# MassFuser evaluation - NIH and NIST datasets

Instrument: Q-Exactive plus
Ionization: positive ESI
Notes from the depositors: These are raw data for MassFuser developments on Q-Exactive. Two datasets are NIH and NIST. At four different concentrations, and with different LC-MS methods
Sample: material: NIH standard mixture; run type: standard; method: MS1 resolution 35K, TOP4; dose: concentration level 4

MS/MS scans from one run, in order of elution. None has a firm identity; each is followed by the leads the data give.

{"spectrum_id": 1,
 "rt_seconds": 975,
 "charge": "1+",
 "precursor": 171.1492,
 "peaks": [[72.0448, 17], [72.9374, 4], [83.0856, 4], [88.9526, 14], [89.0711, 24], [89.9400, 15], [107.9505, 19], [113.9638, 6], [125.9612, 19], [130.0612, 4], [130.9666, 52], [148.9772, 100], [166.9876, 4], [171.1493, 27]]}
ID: Ion formula probably C9H19N2O+. Some main peaks are unassigned, so the spectrum may be mixed.

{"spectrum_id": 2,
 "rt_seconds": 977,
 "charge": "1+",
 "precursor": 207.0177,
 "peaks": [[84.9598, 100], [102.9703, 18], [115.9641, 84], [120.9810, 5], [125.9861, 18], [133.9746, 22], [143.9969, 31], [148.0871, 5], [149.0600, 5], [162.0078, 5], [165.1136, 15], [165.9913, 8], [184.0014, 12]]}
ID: Reads as inorganic or metal-containing ion.

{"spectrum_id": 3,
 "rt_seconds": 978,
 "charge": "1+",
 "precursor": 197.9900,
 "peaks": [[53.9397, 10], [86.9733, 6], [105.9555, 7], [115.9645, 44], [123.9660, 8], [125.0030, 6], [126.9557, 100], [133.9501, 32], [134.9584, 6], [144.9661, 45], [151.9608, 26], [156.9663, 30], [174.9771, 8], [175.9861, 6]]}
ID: Reads as inorganic or metal-containing ion.

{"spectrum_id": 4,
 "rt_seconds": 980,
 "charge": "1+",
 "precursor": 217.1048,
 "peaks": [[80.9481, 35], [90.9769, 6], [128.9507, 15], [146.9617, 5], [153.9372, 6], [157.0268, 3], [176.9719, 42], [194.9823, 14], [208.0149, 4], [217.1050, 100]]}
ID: Reads as inorganic or metal-containing ion.

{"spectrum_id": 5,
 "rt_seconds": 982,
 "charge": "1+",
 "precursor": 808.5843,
 "peaks": [[71.0734, 7], [81.0700, 7, "C6H9+"], [86.0966, 55, "C5H12N+"], [89.0224, 5, "C3H5O3+"], [146.9819, 100, "C2H5NaO4P+"], [184.0733, 36], [193.8699, 8], [625.5267, 8]]}
ID: Likely formula C44H84NO8P ([M+Na]+, ion C44H84NNaO8P+). Class: Glycerophospholipids.

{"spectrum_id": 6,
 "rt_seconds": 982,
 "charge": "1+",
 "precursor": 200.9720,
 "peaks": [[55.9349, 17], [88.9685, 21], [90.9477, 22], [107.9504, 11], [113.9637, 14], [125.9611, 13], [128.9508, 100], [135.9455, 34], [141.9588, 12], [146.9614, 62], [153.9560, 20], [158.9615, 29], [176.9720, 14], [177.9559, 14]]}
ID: Reads as inorganic or metal-containing ion.

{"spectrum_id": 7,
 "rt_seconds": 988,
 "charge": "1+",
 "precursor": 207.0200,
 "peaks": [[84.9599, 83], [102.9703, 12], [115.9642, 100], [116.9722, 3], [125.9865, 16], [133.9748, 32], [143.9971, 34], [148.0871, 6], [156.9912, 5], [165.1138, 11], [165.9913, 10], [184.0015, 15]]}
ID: Reads as inorganic or metal-containing ion.

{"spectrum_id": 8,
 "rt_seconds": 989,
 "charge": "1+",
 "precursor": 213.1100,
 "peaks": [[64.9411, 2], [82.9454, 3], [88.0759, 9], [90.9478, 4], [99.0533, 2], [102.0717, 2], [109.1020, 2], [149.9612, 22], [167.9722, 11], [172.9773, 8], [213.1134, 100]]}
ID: Reads as inorganic or metal-containing ion.

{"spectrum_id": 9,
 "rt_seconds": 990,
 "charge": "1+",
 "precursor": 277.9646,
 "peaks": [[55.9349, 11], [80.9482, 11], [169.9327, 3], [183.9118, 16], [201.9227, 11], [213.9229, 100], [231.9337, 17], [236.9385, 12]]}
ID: Reads as inorganic or metal-containing ion.

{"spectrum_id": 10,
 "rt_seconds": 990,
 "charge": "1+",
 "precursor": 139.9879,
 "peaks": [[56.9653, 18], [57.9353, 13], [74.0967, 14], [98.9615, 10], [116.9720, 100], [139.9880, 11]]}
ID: Reads as inorganic or metal-containing ion. This scan alone may not settle the call.

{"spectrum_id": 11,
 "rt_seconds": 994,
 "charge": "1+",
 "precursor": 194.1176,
 "peaks": [[58.0656, 19, "C3H8N+"], [107.0491, 2, "C7H7O+ loss of C4H9NO"], [130.9667, 3], [135.0441, 55, "C8H7O2+ loss of C3H9N"], [136.0475, 3], [148.9772, 4], [194.1177, 100, "C11H16NO2+ (precursor)"]]}
ID: Tentatively (4-carboxyphenyl)methyl-trimethylazanium, C[N+](C)(C)Cc1ccc(C(=O)O)cc1 (C11H16NO2, [M]+).
Possible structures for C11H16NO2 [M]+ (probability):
  0.57 (4-carboxyphenyl)methyl-trimethylazanium, C[N+](C)(C)Cc1ccc(C(=O)O)cc1
  0.06 (3-carboxyphenyl)methyl-trimethylazanium, C[N+](C)(C)Cc1cccc(C(=O)O)c1
  0.37 something else

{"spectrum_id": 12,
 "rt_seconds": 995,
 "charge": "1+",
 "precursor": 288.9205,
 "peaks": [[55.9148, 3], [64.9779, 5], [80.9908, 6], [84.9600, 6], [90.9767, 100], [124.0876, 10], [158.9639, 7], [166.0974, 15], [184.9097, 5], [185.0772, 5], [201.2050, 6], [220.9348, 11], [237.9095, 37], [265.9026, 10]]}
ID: Reads as inorganic or metal-containing ion.

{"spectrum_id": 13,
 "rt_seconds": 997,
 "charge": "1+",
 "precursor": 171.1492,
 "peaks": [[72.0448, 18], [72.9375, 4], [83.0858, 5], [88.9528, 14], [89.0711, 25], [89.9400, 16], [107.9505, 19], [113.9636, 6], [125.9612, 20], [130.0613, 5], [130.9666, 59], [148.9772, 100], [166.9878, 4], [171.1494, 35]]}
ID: Ion formula probably C9H19N2O+. Some main peaks are unassigned, so the spectrum may be mixed.

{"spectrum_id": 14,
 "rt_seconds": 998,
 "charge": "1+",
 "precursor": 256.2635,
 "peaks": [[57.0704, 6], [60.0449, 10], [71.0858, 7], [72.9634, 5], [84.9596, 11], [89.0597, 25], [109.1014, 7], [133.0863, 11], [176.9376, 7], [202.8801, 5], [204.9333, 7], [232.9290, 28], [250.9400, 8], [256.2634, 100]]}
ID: Ion formula probably C16H34NO+. Another ion of the same compound would help confirm this.

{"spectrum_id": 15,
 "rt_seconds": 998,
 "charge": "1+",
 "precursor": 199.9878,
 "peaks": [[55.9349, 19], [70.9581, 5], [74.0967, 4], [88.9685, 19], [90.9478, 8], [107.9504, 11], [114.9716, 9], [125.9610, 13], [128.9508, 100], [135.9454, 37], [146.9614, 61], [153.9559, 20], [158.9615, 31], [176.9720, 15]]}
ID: Reads as inorganic or metal-containing ion.
